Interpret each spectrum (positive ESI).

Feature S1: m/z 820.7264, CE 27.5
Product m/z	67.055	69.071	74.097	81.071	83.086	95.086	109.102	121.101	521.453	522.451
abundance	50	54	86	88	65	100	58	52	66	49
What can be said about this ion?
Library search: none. Formula: undetermined. Small ions: 109.102 C8H13+, 95.086 C7H11+, 83.086 C6H11+, 81.071 C6H9+, 74.097 C4H12N+, 69.071 C5H9+, 67.055 C5H7+. Retention 17.4 min.

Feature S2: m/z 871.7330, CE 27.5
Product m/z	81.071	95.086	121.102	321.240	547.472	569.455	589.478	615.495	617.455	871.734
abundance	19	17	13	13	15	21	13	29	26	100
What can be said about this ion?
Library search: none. Formula: undetermined. Small ions: 95.086 C7H11+, 81.071 C6H9+. The spectrum may be mixed. Retention 17.3 min.

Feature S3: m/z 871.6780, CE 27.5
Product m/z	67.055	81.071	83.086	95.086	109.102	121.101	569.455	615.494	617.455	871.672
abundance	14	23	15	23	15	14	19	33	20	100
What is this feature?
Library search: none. Formula: undetermined. Small ions: 109.102 C8H13+, 95.086 C7H11+, 83.086 C6H11+, 81.071 C6H9+, 67.055 C5H7+. Retention 17.4 min.

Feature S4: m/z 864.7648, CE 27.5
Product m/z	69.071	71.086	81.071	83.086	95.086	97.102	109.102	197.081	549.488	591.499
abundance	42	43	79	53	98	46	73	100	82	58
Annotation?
Ion C53H102NO7+, likely [M+NH4]+ of C53H98O7; structure open. Likely class: Glycerolipids. Retention 17.6 min.

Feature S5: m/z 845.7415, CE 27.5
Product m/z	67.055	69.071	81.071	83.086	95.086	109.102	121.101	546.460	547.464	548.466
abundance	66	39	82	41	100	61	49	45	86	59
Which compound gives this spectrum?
Best ion formula, uncertain: C53H98NO6+. What was isolated is the M+1 isotope of that ion. Retention 17.4 min.

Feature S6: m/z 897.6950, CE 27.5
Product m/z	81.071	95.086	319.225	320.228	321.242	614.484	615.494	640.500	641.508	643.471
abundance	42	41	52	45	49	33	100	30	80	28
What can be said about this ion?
Best ion formula, uncertain: C57H94NaO6+. The spectrum may be mixed. Retention 17.4 min.

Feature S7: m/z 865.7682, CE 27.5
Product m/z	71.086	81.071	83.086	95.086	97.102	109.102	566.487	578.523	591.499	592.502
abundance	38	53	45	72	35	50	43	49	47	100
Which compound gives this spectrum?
Ion formula C53H102NO7+; adduct and structure open. What was isolated is the M+1 isotope of that ion. Retention 17.3 min.

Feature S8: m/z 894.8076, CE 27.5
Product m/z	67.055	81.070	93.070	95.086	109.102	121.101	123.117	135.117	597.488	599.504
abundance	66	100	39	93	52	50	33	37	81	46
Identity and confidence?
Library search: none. Formula: undetermined. Small ions: 109.102 C8H13+, 95.086 C7H11+, 93.070 C7H9+, 81.070 C6H9+, 67.055 C5H7+. The spectrum may be mixed. Retention 17.7 min.

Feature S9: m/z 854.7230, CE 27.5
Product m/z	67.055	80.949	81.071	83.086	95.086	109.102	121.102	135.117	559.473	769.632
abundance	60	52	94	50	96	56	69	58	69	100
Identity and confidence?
Ion formula C54H96NO6+; adduct and structure open. Retention 17.3 min.

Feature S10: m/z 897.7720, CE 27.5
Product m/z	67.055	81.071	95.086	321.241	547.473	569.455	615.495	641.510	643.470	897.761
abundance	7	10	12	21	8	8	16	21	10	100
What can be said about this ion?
Ion formula C57H102NO6+; adduct and structure open. What was isolated is the M+1 isotope of that ion. The spectrum may be mixed. Retention 17.7 min.

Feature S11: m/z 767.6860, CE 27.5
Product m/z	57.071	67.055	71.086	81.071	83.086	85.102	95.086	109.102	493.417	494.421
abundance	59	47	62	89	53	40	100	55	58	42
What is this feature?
Best ion formula, uncertain: C46H91N2O6+. Another ion of the same compound would help confirm this. Retention 17.5 min.

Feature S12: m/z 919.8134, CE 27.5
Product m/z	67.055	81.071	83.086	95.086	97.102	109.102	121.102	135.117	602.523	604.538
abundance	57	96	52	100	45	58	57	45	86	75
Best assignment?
Best ion formula, uncertain: C57H108NO7+. What was isolated is the M+1 isotope of that ion. Retention 17.3 min.

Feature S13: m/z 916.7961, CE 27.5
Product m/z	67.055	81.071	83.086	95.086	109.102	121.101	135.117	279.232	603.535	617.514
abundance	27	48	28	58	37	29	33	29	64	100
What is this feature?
Best ion formula, uncertain: C57H106NO7+. Retention 17.4 min.

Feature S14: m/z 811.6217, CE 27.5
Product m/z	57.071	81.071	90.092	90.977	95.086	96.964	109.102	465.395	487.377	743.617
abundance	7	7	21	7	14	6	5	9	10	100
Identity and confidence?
Ion formula C49H88KO6+; adduct and structure open. Another ion of the same compound would help confirm this. Retention 17.5 min.

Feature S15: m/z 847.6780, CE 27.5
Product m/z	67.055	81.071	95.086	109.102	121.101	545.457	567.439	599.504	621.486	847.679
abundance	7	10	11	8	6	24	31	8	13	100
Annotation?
Best ion formula, uncertain: C53H92NaO6+. Retention 17.5 min.

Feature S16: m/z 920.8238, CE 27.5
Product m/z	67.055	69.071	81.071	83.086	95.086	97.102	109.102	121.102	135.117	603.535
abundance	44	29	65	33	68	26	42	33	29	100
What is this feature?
Best ion formula, uncertain: C57H108NO7+. The spectrum may be mixed. Retention 17.6 min.

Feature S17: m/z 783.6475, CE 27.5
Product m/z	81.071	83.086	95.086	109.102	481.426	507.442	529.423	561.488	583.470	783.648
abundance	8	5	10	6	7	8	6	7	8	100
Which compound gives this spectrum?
Best ion formula, uncertain: C48H88NaO6+. Retention 17.7 min.

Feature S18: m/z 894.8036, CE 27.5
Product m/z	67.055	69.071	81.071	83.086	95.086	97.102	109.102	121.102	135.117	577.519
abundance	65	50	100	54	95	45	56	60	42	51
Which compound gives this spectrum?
Best ion formula, uncertain: C55H106NO7+. The spectrum may be mixed. Retention 17.6 min.

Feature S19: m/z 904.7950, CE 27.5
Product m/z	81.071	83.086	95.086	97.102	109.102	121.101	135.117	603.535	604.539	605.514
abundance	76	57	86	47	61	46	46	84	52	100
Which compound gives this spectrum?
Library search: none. Formula: undetermined. Small ions: 109.102 C8H13+, 97.102 C7H13+, 95.086 C7H11+, 83.086 C6H11+, 81.071 C6H9+. Retention 17.7 min.

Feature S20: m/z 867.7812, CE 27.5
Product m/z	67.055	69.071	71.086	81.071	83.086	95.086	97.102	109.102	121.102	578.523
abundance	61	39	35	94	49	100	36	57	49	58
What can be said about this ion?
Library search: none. Formula: undetermined. Small ions: 109.102 C8H13+, 97.102 C7H13+, 95.086 C7H11+, 83.086 C6H11+, 81.071 C6H9+, 71.086 C5H11+, 69.071 C5H9+, 67.055 C5H7+. The spectrum may be mixed. Retention 17.6 min.

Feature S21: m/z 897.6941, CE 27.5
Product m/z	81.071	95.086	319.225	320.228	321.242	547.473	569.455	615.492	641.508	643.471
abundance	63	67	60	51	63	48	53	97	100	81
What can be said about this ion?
Best ion formula, uncertain: C57H94NaO6+. The spectrum may be mixed. Retention 17.6 min.

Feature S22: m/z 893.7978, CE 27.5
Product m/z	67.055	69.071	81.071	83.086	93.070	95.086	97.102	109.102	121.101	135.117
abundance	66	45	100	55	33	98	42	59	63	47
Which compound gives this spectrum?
Best ion formula, uncertain: C55H106NO7+. The spectrum may be mixed. Retention 17.5 min.

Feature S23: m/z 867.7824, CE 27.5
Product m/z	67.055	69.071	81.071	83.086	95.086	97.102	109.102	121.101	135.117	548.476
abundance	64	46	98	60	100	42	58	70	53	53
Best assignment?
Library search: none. Formula: undetermined. Small ions: 109.102 C8H13+, 97.102 C7H13+, 95.086 C7H11+, 83.086 C6H11+, 81.071 C6H9+, 69.071 C5H9+, 67.055 C5H7+. The spectrum may be mixed. Retention 17.4 min.

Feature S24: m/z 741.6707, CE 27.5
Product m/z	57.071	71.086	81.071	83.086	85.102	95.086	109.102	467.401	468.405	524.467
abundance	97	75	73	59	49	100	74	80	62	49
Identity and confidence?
Best ion formula, uncertain: C44H89N2O6+. Another ion of the same compound would help confirm this. Retention 17.4 min.

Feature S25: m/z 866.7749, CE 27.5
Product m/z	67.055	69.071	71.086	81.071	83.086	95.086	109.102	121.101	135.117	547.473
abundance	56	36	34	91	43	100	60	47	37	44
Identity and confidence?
Best ion formula, uncertain: C53H102NO7+. The spectrum may be mixed. Retention 17.5 min.

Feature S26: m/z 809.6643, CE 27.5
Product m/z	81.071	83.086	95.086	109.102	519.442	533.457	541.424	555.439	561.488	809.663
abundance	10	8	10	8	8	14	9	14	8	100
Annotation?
Ion C50H90NaO6+, likely [M+Na]+ of C50H90O6; structure open. Retention 17.7 min.

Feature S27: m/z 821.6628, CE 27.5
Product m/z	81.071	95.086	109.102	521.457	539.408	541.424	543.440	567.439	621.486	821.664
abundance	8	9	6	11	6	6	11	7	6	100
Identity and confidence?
Best ion formula, uncertain: C51H90NaO6+. Retention 17.7 min.

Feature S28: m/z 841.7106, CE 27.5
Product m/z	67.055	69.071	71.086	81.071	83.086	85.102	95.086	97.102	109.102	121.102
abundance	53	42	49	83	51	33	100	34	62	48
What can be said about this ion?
Best ion formula, uncertain: C53H94NO6+. Retention 17.7 min.

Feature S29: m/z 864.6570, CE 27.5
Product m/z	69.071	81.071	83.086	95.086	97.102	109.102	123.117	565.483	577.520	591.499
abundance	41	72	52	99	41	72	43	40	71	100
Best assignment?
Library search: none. Formula: undetermined. Small ions: 109.102 C8H13+, 97.102 C7H13+, 95.086 C7H11+, 83.086 C6H11+, 81.071 C6H9+, 69.071 C5H9+. The spectrum may be mixed. Retention 17.7 min.

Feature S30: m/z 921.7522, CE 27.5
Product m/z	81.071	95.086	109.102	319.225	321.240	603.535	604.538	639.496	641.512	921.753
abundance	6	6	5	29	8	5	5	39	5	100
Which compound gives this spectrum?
Best ion formula, uncertain: C57H102NaO7+. Retention 17.4 min.

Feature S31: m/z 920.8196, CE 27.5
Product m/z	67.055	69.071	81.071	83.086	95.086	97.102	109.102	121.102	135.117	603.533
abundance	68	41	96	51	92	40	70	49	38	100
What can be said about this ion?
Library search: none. Formula: undetermined. Small ions: 109.102 C8H13+, 97.102 C7H13+, 95.086 C7H11+, 83.086 C6H11+, 81.071 C6H9+, 69.071 C5H9+, 67.055 C5H7+. Retention 17.3 min.

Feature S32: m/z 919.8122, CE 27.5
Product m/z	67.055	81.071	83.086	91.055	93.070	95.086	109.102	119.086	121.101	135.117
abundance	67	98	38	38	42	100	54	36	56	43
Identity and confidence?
Best ion formula, uncertain: C57H108NO7+. The spectrum may be mixed. Retention 17.6 min.

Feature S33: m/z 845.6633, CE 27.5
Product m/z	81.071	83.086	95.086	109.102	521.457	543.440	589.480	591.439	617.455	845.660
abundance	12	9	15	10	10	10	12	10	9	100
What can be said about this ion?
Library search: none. Formula: undetermined. Small ions: 109.102 C8H13+, 95.086 C7H11+, 83.086 C6H11+, 81.071 C6H9+. Retention 17.3 min.

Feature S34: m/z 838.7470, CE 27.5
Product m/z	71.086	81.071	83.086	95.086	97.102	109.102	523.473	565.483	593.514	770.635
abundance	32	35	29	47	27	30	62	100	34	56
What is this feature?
Best ion formula, uncertain: C51H100NO7+. The spectrum may be mixed. Retention 17.4 min.

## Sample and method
Source: Homo sapiens
Acquired on: Thermo Q Exactive Orbitrap
Study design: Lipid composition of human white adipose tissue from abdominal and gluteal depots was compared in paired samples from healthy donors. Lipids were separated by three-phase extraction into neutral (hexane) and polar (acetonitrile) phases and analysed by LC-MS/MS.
Extract: hexane phase (neutral lipids)
Material: adipose tissue
Clinical group: healthy
Sample: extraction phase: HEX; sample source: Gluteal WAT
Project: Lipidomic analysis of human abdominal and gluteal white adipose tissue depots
